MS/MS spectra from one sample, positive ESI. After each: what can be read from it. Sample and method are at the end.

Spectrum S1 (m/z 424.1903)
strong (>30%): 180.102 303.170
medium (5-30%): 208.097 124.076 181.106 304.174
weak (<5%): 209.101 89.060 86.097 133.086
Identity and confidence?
Ion formula probably C20H30N3O5S+. This ion alone may not settle the call. Confidence 0.54. RT = 179 s.
Peak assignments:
- m/z 124.076 C7H10NO+
- m/z 180.102 C10H14NO2+
- m/z 208.097 C11H14NO3+
- m/z 303.170 C17H23N2O3+

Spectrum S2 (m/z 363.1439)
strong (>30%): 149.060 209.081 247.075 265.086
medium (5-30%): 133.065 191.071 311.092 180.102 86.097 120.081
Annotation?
Low-mass fragments fit 120.081 C8H10N+, 86.097 C5H12N+. Often a marker: 86.097 (leucine or isoleucine immonium); isomers are possible. RT = 171 s

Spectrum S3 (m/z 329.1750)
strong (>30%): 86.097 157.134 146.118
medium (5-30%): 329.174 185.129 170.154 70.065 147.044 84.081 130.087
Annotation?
Low-mass fragments fit 170.154 C10H20NO+, 157.134 C8H17N2O+, 146.118 C7H16NO2+, 130.087 C6H12NO2+, 86.097 C5H12N+, 84.081 C5H10N+, 70.065 C4H8N+. Often a marker: 86.097 (leucine or isoleucine immonium); isomers are possible. RT = 179 s

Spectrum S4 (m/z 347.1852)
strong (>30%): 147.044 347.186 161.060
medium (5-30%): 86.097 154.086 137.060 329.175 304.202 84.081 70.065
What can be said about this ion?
Precursor loses H2O to 329.175. Low-mass fragments fit 154.086 C8H12NO2+, 137.060 C8H9O2+, 86.097 C5H12N+, 84.081 C5H10N+, 70.065 C4H8N+. Often a marker: 86.097 (leucine or isoleucine immonium), 84.081 (lysine or pipecolate immonium), 70.065 (proline immonium); isomers are possible. RT = 179 s

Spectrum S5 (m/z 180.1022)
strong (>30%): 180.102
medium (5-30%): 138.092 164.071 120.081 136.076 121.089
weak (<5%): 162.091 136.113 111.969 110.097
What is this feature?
Composition C10H14NO2+; not identified further. A better scan would help confirm this. Confidence 0.96. RT = 178 s.
Peak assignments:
- m/z 110.097 C7H12N+ (C3H2O2 lost)
- m/z 120.081 C8H10N+ (C2H4O2 lost)
- m/z 121.089 C8H11N+•
- m/z 136.076 C8H10NO+ (C2H4O lost)
- m/z 136.113 C9H14N+ (CO2 lost)
- m/z 138.092 C8H12NO+ (C2H2O lost)
- m/z 162.091 C10H12NO+ (H2O lost)
- m/z 164.071 C9H10NO2+ (CH4 lost)
- m/z 180.102 C10H14NO2+ (precursor)

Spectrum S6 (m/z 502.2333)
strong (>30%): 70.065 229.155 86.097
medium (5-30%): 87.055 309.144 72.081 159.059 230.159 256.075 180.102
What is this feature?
Ion C21H36N5O7S+, likely [M+H]+ of C21H35N5O7S; structure open. Confidence 0.90. RT = 176 s.
Peak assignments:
- m/z 70.065 C4H8N+
- m/z 72.081 C4H10N+
- m/z 86.097 C5H12N+
- m/z 87.055 C3H7N2O+
- m/z 159.059 C6H11N2OS+
- m/z 180.102 C10H14NO2+
- m/z 229.155 C11H21N2O3+
- m/z 309.144 C15H21N2O5+

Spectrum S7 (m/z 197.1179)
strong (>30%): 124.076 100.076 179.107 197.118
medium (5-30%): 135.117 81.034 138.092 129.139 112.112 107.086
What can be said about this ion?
Composition C11H17O3+; not identified further. Some main peaks are unassigned, so the spectrum may be mixed. RT = 172 s

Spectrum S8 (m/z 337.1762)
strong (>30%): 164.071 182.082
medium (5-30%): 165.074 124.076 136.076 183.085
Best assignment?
Ion C17H25N2O5+, likely [M+H]+ of C17H24N2O5; structure open. A better scan would help confirm this. Confidence 0.75. RT = 175 s.
Peak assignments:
- m/z 124.076 C7H10NO+
- m/z 136.076 C8H10NO+
- m/z 164.071 C9H10NO2+
- m/z 182.082 C9H12NO3+

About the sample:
Species: Homo sapiens
Mass spectrometer: Q Exactive
Preparation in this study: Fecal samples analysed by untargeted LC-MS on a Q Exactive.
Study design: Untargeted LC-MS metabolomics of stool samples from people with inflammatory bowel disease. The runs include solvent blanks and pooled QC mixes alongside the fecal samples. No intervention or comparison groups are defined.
Material: feces
Clinical group: inflammatory bowel disease
Project: IBD Stool Samples Metabolomics
Accession: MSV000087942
